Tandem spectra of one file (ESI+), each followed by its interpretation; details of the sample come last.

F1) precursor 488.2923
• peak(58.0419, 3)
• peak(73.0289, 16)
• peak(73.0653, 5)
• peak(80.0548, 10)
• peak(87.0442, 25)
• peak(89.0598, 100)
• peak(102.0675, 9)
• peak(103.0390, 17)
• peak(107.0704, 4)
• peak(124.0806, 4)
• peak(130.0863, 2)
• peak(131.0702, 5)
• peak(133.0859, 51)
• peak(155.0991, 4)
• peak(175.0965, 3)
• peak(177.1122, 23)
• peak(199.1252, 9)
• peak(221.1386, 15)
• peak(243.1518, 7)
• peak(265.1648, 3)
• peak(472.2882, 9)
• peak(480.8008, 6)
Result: Low-mass fragments fit 103.0390 C4H7O3+, 89.0598 C4H9O2+, 87.0442 C4H7O2+, 73.0289 C3H5O2+. Often a marker: 89.0598 (polyethylene glycol unit); isomers are possible. The spectrum may be mixed. Retention time: 512 s. Collision energy 30.

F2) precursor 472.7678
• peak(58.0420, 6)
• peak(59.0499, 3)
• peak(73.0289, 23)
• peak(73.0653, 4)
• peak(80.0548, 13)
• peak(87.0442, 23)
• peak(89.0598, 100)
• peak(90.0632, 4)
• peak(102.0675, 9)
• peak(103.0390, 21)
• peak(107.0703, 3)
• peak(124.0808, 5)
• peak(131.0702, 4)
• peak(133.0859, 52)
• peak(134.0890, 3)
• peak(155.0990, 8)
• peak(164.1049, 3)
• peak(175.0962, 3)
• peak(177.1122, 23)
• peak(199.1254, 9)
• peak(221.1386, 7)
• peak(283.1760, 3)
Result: Low-mass fragments fit 103.0390 C4H7O3+, 89.0598 C4H9O2+, 87.0442 C4H7O2+, 73.0289 C3H5O2+. Often a marker: 89.0598 (polyethylene glycol unit); isomers are possible. The spectrum may be mixed. Retention time: 513 s. Collision energy 30.

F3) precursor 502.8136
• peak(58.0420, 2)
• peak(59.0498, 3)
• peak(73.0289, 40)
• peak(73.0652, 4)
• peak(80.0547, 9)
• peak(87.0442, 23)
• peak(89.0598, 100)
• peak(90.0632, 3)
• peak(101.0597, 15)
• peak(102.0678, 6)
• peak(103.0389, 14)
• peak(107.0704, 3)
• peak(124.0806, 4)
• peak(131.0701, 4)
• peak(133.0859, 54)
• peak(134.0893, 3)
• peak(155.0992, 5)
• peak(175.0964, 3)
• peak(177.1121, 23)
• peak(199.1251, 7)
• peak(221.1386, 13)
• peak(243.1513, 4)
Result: Likely multiply charged ion. Another ion of the same compound would help confirm this. The spectrum may be mixed. Retention time: 513 s. Collision energy 30.

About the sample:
Acquired on: Thermo Scientific Q Exactive Plus
